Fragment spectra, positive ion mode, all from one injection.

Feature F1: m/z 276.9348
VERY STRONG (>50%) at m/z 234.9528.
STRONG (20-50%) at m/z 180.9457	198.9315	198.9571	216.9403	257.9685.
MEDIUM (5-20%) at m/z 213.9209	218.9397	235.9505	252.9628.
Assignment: Reads as inorganic or metal-containing ion. (p = 0.80). Retention 0.8 min.

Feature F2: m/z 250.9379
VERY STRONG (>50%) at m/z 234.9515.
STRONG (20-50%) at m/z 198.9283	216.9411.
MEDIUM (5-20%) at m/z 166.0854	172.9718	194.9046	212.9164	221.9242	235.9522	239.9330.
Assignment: Reads as inorganic or metal-containing ion. A better scan would help confirm this. (p = 0.78). Retention 1.6 min.

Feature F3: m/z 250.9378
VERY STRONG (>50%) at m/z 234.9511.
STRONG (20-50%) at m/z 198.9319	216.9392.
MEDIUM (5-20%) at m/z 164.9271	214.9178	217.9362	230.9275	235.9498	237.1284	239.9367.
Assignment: Reads as inorganic or metal-containing ion. A better scan would help confirm this. (p = 0.78). Retention 1.6 min.

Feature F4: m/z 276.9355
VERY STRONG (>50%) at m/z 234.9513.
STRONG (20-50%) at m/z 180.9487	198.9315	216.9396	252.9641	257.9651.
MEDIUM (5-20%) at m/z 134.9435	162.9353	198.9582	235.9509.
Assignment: Reads as inorganic or metal-containing ion. (p = 0.80). Retention 1.9 min.

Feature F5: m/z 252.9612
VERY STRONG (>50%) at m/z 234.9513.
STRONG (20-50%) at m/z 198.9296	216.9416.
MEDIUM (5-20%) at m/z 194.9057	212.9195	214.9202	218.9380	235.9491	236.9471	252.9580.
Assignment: Reads as inorganic or metal-containing ion. A better scan would help confirm this. (p = 0.76). Retention 2.7 min.

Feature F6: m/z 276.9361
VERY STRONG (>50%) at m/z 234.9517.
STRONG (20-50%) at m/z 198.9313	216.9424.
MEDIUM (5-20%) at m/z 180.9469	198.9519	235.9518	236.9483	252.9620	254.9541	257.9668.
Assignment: Reads as inorganic or metal-containing ion. (p = 0.80). Retention 3.9 min.

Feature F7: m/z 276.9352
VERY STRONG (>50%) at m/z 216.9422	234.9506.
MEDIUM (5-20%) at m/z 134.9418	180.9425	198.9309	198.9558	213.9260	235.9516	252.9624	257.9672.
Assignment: Reads as inorganic or metal-containing ion. (p = 0.80). Retention 4.3 min.

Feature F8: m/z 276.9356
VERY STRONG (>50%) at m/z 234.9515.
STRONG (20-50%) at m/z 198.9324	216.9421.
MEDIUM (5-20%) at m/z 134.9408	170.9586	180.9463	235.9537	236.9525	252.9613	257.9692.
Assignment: Reads as inorganic or metal-containing ion. (p = 0.80). Retention 4.5 min.

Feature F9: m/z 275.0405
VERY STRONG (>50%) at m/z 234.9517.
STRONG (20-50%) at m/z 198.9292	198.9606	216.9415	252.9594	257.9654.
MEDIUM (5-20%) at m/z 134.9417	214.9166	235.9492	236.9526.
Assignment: Reads as inorganic or metal-containing ion. (p = 0.80). Retention 4.7 min.

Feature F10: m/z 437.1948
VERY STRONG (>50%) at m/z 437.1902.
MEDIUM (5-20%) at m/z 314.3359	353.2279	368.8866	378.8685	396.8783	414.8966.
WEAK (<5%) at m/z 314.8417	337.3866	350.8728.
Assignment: Tentative composition C24H30NaO6+. Another ion of the same compound would help confirm this. Retention 5.2 min.

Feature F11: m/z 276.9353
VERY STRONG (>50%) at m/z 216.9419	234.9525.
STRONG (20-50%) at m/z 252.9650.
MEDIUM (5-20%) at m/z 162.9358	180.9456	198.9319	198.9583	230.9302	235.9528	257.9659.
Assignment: Reads as inorganic or metal-containing ion. (p = 0.80). Retention 5.7 min.

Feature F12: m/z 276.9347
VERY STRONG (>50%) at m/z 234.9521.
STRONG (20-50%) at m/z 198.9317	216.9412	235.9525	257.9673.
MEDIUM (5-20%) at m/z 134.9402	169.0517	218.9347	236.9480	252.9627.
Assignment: Reads as inorganic or metal-containing ion. (p = 0.80). Retention 5.9 min.

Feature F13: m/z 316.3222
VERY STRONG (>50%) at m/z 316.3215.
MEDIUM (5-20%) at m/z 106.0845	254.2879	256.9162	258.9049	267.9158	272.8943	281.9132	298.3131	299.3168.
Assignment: Tentative composition C19H42NO2+. Retention 6.1 min.

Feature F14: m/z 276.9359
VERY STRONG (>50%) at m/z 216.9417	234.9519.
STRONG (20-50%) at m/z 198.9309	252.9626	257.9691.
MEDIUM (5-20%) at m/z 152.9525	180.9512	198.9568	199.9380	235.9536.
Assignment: Reads as inorganic or metal-containing ion. (p = 0.80). Retention 6.3 min.

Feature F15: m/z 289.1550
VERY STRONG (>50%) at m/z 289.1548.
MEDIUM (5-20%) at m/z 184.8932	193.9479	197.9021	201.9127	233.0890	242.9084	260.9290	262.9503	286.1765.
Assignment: Tentative composition C12H27NaO4P+. A better scan would help confirm this. Retention 6.5 min.

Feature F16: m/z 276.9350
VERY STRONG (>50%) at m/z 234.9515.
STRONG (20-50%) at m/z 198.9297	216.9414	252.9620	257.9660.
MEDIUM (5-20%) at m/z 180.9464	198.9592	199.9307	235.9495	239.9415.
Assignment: Reads as inorganic or metal-containing ion. (p = 0.80). Retention 6.6 min.

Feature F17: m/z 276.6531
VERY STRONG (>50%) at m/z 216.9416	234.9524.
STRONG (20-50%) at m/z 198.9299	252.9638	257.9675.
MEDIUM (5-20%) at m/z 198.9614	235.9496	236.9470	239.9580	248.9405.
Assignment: Reads as inorganic or metal-containing ion. (p = 0.80). Retention 6.7 min.

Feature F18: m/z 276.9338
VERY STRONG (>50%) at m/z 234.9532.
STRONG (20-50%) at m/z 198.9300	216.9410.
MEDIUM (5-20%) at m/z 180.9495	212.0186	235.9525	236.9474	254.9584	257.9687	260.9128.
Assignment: Reads as inorganic or metal-containing ion. (p = 0.80). Retention 7.1 min.

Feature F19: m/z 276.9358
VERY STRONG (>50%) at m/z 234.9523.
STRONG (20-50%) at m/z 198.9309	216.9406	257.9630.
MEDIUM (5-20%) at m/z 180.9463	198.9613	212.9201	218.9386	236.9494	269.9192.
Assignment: Reads as inorganic or metal-containing ion. (p = 0.80). Retention 7.4 min.

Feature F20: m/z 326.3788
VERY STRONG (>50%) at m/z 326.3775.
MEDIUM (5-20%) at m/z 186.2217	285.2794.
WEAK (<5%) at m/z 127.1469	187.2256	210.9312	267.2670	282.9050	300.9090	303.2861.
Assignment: [M]+ of C22H48N; a weak lead is Didecyl-dimethylammonium, CCCCCCCCCC[N+](C)(C)CCCCCCCCCC or something close to it. Retention 8.4 min.

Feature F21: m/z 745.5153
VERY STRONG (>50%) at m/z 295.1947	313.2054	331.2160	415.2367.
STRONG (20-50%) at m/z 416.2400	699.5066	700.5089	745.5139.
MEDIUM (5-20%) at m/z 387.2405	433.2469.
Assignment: Precursor loses CH2O2 to 699.5066. Formula candidates: C46H69N2O6+ (98% of fragment height). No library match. Retention 9.2 min.

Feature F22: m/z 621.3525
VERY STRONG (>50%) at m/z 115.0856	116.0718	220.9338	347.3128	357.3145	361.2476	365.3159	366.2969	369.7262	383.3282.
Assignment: No confident formula. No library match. Retention 9.3 min.

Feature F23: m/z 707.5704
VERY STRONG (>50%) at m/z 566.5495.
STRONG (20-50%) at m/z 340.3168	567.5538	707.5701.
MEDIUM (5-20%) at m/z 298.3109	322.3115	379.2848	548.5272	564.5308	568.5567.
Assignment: Probably PE-Cer 36:0;O3, C38H79N2O7P, as [M+H]+. (p = 0.87). Retention 9.4 min.
Peak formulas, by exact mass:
- 298.3109 = C19H40NO+
- 322.3115 = C21H40NO+
- 566.5495 = C36H72NO3+
- 707.5701 = C38H80N2O7P+ (precursor)

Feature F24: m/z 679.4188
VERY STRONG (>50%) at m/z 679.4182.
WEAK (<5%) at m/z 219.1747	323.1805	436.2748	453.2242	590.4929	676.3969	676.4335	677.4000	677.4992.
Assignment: Ion formula C39H60NaO8+; adduct and structure open. Another ion of the same compound would help confirm this. Retention 9.5 min.

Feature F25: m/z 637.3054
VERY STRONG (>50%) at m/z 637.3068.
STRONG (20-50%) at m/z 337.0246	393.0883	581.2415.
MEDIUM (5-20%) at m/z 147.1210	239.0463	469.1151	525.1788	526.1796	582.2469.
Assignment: Tentative composition C33H51O8P2+. (p = 0.58). Retention 9.7 min.
Ranked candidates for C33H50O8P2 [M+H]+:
- CC(C)(C)c1ccc(OP2(=O)OCC3(CO2)COP(=O)(Oc2ccc(C(C)(C)C)cc2C(C)(C)C)OC3)c(C(C)(C)C)c1: 47%
- not listed: 53%
Peak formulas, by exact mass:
- 393.0883 = C15H23O8P2+
- 469.1151 = C21H27O8P2+
- 525.1788 = C25H35O8P2+
- 581.2415 = C29H43O8P2+
- 637.3068 = C33H51O8P2+ (precursor)

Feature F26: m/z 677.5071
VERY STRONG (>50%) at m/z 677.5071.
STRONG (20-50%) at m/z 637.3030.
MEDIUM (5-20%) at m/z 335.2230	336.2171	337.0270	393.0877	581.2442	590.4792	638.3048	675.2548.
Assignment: Tentative composition C37H70N2NaO7+. Another ion of the same compound would help confirm this. Retention 9.7 min.

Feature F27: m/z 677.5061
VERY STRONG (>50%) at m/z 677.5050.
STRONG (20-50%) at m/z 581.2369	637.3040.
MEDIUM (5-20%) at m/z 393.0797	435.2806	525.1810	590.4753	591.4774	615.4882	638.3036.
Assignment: Tentative composition C37H70N2NaO7+. Another ion of the same compound would help confirm this. Retention 9.8 min.

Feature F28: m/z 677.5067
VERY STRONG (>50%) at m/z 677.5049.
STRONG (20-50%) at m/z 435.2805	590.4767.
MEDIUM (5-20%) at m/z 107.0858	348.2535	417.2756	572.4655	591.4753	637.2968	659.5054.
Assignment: Tentative composition C37H70N2NaO7+. (p = 0.58). Retention 9.8 min.
Ranked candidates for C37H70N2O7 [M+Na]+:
- CC(C)CCCCCCCCCCCC(=O)OC(CCCCCCCCCCCC(C)C)CC(=O)NCC(=O)NC(CO)C(=O)O: 43%
- not listed: 57%
Peak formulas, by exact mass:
- 107.0858 = C8H11+
- 417.2756 = C22H38N2NaO4+
- 435.2805 = C22H40N2NaO5+
- 659.5054 = C37H68N2NaO6+
- 677.5049 = C37H70N2NaO7+ (precursor)

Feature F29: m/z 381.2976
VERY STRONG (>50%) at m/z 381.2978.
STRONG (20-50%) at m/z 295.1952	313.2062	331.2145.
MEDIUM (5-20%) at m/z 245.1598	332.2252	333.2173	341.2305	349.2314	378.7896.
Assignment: Tentative composition C21H42NaO4+. Another ion of the same compound would help confirm this. Some main peaks are unassigned, so the spectrum may be mixed. Retention 10.0 min.

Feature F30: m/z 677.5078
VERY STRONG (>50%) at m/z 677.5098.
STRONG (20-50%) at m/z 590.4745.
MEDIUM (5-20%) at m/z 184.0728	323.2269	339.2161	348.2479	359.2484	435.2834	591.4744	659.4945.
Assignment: Precursor loses H2O to 659.4945. Formula candidates: C37H70N2NaO7+ (97% of fragment height); C39H69N2O7+ (93% of fragment height). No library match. Retention 10.1 min.

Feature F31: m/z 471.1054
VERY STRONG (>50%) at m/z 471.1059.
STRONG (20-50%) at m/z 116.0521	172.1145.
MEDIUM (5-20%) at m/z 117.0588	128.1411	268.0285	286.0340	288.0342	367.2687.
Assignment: Likely aluminium adduct ion: AlC17H25O12Na+. (p = 0.61). Retention 10.5 min.

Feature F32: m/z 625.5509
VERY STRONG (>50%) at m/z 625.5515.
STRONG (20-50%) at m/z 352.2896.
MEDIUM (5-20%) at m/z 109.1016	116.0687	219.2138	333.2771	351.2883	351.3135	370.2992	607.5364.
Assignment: Tentative composition C37H73N2O5+. Retention 10.8 min.

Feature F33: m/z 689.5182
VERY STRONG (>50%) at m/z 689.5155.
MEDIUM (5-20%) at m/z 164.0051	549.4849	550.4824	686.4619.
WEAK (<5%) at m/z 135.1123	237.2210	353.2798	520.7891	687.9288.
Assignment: Likely formula C38H73O8P ([M+H]+, ion C38H74O8P+). A better scan would help confirm this. (p = 0.71). Retention 11.1 min.
Ranked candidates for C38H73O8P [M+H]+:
- CCCCCCC=CCCCCCCCC(=O)OC(COC(=O)CCCCCCCCCCCCCCC)COP(=O)(O)OCCC: 28%
- not listed: 72%
Peak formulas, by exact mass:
- 237.2210 = C16H29O+
- 353.2798 = C18H42O4P+
- 689.5155 = C38H74O8P+ (precursor)

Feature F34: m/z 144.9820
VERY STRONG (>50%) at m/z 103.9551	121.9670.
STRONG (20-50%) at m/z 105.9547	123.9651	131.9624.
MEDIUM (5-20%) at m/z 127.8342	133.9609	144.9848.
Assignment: Reads as inorganic or metal-containing ion. (p = 0.80). Retention 11.2 min.

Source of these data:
MS platform: maXis
Preparation in this study: Tooth scrapings extracted with 2:1:1 methanol-acetonitrile-water, sonicated, dried, redissolved in 80% methanol; UPLC Kinetex C18, maXis Q-TOF, positive ESI, m/z 50-2000, data-dependent MS/MS.
Sample metadata: time: month 3 (visit 3); method: C18 reversed-phase UPLC, maXis Q-TOF, positive ESI; clinical group: chronic periodontitis
Dataset: Periodontitis
Tags: periodontitis
MassIVE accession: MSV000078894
